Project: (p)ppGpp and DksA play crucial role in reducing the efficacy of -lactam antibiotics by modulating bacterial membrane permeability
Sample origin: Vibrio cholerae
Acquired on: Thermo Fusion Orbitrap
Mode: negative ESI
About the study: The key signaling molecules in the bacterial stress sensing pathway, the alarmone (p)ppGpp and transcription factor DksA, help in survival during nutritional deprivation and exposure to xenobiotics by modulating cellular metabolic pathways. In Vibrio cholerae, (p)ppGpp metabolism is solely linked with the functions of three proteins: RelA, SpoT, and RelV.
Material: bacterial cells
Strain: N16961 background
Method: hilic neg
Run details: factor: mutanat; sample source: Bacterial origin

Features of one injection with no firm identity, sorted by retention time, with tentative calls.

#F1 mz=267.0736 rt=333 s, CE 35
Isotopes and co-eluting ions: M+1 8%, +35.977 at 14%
135.0307 999 C5H3N4O-
267.0734 300 C10H11N4O5- precursor
67.0199 136
99.8905 126
99.8869 121
73.0495 115
65.9880 108
62.0164 107
67.0220 106
Annotation: C10H11N4O5-; most likely C10H12N4O5 as [M-H]-. No structure assigned. Confidence 0.78.
Chance of each structure for C10H12N4O5 [M-H]-: Inosine, O=c1nc[nH]c2c1ncn2C1OC(CO)C(O)C1O, p=45%; Allopurinol riboside, OCC1OC(n2ncc3c(O)ncnc32)C(O)C1O, p=8%; other, p=47%

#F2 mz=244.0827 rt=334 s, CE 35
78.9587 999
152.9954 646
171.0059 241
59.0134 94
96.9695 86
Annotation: The ion is C10H14NO6-. A better scan would help confirm this. Much of the strong signal is not assigned to this ion. The spectrum may be mixed.

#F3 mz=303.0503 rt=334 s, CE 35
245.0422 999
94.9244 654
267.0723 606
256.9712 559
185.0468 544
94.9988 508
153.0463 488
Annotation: The ion is C10H12ClN4O5-. A better scan would help confirm this. Much of the strong signal is not assigned to this ion. The spectrum may be mixed.

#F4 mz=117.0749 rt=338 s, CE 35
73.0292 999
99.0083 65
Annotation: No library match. No formula scored well. The spectrum may be mixed.

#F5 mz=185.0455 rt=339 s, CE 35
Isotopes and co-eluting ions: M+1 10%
97.0656 999 C6H9O- (loss of C2O4)
110.8988 150
62.0474 94
154.9799 92
Annotation: C8H9O5-; most likely C8H10O5 as [M-H]-. No structure assigned. Confidence 0.81.

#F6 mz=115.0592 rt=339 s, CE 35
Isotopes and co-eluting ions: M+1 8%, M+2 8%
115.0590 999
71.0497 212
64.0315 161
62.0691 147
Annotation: The ion is C5H8NO2-. What was isolated is the M+1 isotope of that ion.

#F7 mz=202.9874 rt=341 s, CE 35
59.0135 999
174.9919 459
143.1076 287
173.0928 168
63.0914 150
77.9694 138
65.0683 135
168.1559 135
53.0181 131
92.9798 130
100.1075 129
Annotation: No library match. Formula candidates: C3H9O6P2- 0.15. Precursor loses CO to 174.9919.

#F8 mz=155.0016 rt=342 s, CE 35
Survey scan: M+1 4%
59.0135 999 C2H3O2- (loss of CH4O3S)
111.0194 35
Annotation: Best ion formula, uncertain: C3H7O5S-. The call may need more than this one scan. Confidence 0.84.
Chance of each structure for C3H8O5S [M-H]-: LLQ, O=S(=O)(O)CC(O)CO, p=45%; 2,2-dihydroxypropane-1-sulfonic acid, CC(O)(O)CS(=O)(=O)O, p=3%; other, p=52%

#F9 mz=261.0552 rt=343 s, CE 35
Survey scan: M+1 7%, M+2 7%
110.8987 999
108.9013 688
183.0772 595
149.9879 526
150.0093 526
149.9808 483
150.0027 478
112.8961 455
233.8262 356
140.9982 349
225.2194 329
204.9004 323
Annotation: Best ion formula, uncertain: C9H13N2O5S-. A better scan would help confirm this. Much of the strong signal is not assigned to this ion.

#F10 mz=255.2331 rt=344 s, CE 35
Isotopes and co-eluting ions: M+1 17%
255.2326 999 C16H31O2- precursor
59.0135 479 C2H3O2-
219.8452 123
87.9054 21
163.0877 21
156.9902 20
206.8312 19
176.2050 18
249.9691 18
103.0292 16
Annotation: The ion is C16H31O2-. A better scan would help confirm this. Confidence 0.96.
Chance of each structure for C16H32O2 [M-H]-: tetradecan-2-yl acetate, CCCCCCCCCCCCC(C)OC(C)=O, p=5%; Tetradecyl acetate, CCCCCCCCCCCCCCOC(C)=O, p=4%; tetradecan-6-yl acetate, CCCCCCCCC(CCCCC)OC(C)=O, p=4%; tetradecan-7-yl acetate, CCCCCCCC(CCCCCC)OC(C)=O, p=3%; other, p=84%

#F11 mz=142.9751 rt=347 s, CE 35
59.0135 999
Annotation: Best ion formula, uncertain: C2H4ClO5-. This ion alone may not settle the call. Confidence 0.88. The spectrum may be mixed.

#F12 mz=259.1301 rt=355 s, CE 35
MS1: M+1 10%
130.0868 999 C6H12NO2-
215.1394 474 C10H19N2O3- (loss of CO2)
128.0350 424 C5H6NO3-
259.1295 318 C11H19N2O5- precursor
171.1495 276 C9H19N2O- (loss of C2O4)
241.1191 256 C11H17N2O4- (loss of H2O)
129.1025 249 C6H13N2O-
102.0555 237 C4H8NO2-
197.1290 175 C10H17N2O2- (loss of CH2O3)
127.9565 107
110.8986 102
141.9215 93
230.1737 88
59.0134 85 C2H3O2-
Annotation: Tentatively Leu-Glu, CC(C)CC(N)C(=O)NC(CCC(=O)O)C(=O)O or a related isomer (C11H20N2O5, [M-H]-). Confidence 0.68.
Chance of each structure for C11H20N2O5 [M-H]-: Leu-Glu, CC(C)CC(N)C(=O)NC(CCC(=O)O)C(=O)O, p=10%; Isoleucylglutamate, CCC(C)C(N)C(=O)NC(CCC(=O)O)C(=O)O, p=7%; other, p=83%

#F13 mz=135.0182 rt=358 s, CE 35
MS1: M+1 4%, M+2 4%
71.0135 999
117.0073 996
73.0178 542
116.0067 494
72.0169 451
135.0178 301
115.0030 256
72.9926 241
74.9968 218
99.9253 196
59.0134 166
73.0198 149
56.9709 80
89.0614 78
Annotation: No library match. No formula scored well. Precursor loses H2O to 117.0073, C2H4O2 to 74.9968.

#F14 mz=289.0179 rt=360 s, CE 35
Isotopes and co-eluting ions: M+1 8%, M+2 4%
133.0138 999 C4H5O5-
115.0033 499 C4H3O4-
71.0134 122 C3H3O2-
58.9512 45
50.9603 38
Annotation: Best ion formula, uncertain: C10H9O10-. Confidence 0.56.
Chance of each structure for C10H10O10 [M-H]-: O=CCC1(O)CC(=O)OC(C(=O)O)CC(=O)OOC1=O, p=10%; 1,4,7,10,13-pentaoxacyclopentadecane-2,5,8,11,14-pentone, O=C1COC(=O)COC(=O)COC(=O)COC(=O)CO1, p=4%; other, p=86%

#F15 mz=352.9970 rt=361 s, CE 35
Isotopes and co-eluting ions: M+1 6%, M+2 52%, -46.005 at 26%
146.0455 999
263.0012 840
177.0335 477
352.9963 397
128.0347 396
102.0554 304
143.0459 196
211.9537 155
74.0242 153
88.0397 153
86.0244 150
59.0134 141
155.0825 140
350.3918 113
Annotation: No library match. No formula scored well.
